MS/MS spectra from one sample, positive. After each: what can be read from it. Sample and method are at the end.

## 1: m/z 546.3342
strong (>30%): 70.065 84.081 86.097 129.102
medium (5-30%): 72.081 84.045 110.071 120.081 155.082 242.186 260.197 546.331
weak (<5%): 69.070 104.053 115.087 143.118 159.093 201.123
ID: Low-mass fragments fit 155.082 C7H11N2O2+, 129.102 C6H13N2O+, 120.081 C8H10N+, 110.071 C5H8N3+, 86.097 C5H12N+, 84.081 C5H10N+, 84.045 C4H6NO+, 72.081 C4H10N+, 70.065 C4H8N+. Observed at 212 s.

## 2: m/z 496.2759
strong (>30%): 126.022 [C2H8NO3S+]
medium (5-30%): 70.065 [C4H8N+] 72.081 [C4H10N+] 86.097 [C5H12N+] 120.081 [C8H10N+] 129.103 145.101 [C11H13+] 147.117 [C11H15+] 157.101 [C12H13+] 159.117 [C12H15+] 208.065 [C7H14NO4S+] 317.226 [C24H29+] 335.237 [C24H31O+] 353.248 [C24H33O2+] 371.258 [C24H35O3+] 460.253 [C26H38NO4S+ (2 H2O lost)] 478.263 [C26H40NO5S+ (H2O lost)]
weak (<5%): 95.086 [C7H11+]
ID: Ion C26H42NO6S+, likely [M+H]+ of C26H41NO6S; structure open. Class: Steroids and steroid derivatives. Observed at 212 s.

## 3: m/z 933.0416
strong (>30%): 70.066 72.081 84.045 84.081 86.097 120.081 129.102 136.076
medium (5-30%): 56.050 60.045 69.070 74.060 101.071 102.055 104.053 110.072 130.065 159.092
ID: Low-mass fragments fit 159.092 C10H11N2+, 136.076 C8H10NO+, 130.065 C9H8N+, 129.102 C6H13N2O+, 120.081 C8H10N+, 110.072 C5H8N3+, 102.055 C4H8NO2+, 101.071 C4H9N2O+, 86.097 C5H12N+, 84.081 C5H10N+, 84.045 C4H6NO+, 74.060 C3H8NO+, 72.081 C4H10N+, 70.066 C4H8N+, 69.070 C5H9+, 60.045 C2H6NO+, 56.050 C3H6N+. Observed at 234 s.

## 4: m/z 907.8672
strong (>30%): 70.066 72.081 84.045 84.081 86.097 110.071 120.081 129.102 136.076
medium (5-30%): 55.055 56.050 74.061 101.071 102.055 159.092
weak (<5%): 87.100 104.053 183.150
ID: Low-mass fragments fit 159.092 C10H11N2+, 136.076 C8H10NO+, 129.102 C6H13N2O+, 120.081 C8H10N+, 110.071 C5H8N3+, 102.055 C4H8NO2+, 101.071 C4H9N2O+, 86.097 C5H12N+, 84.081 C5H10N+, 84.045 C4H6NO+, 74.061 C3H8NO+, 72.081 C4H10N+, 70.066 C4H8N+, 56.050 C3H6N+, 55.055 C4H7+. Observed at 236 s.

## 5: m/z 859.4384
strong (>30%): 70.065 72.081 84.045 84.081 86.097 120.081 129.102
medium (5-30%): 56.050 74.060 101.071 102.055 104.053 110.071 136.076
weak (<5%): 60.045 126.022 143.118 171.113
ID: Low-mass fragments fit 136.076 C8H10NO+, 129.102 C6H13N2O+, 120.081 C8H10N+, 110.071 C5H8N3+, 102.055 C4H8NO2+, 101.071 C4H9N2O+, 86.097 C5H12N+, 84.081 C5H10N+, 84.045 C4H6NO+, 74.060 C3H8NO+, 72.081 C4H10N+, 70.065 C4H8N+, 56.050 C3H6N+. Observed at 237 s.

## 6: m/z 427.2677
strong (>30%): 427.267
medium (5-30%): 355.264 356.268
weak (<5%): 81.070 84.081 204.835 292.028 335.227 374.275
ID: Low-mass fragments fit 84.081 C5H10N+, 81.070 C6H9+. Observed at 259 s.

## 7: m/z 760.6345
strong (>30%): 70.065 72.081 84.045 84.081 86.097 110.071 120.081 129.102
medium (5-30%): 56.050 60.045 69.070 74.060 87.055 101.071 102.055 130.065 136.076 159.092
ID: Low-mass fragments fit 159.092 C10H11N2+, 136.076 C8H10NO+, 130.065 C9H8N+, 129.102 C6H13N2O+, 120.081 C8H10N+, 110.071 C5H8N3+, 102.055 C4H8NO2+, 101.071 C4H9N2O+, 87.055 C3H7N2O+, 86.097 C5H12N+, 84.081 C5H10N+, 84.045 C4H6NO+, 74.060 C3H8NO+, 72.081 C4H10N+, 70.065 C4H8N+, 69.070 C5H9+, 60.045 C2H6NO+, 56.050 C3H6N+. Observed at 267 s.

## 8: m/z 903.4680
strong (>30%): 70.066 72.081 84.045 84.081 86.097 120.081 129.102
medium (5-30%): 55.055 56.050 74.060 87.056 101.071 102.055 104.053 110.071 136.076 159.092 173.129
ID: Low-mass fragments fit 173.129 C8H17N2O2+, 159.092 C10H11N2+, 136.076 C8H10NO+, 129.102 C6H13N2O+, 120.081 C8H10N+, 110.071 C5H8N3+, 102.055 C4H8NO2+, 101.071 C4H9N2O+, 87.056 C3H7N2O+, 86.097 C5H12N+, 84.081 C5H10N+, 84.045 C4H6NO+, 74.060 C3H8NO+, 72.081 C4H10N+, 70.066 C4H8N+, 56.050 C3H6N+, 55.055 C4H7+. Observed at 272 s.
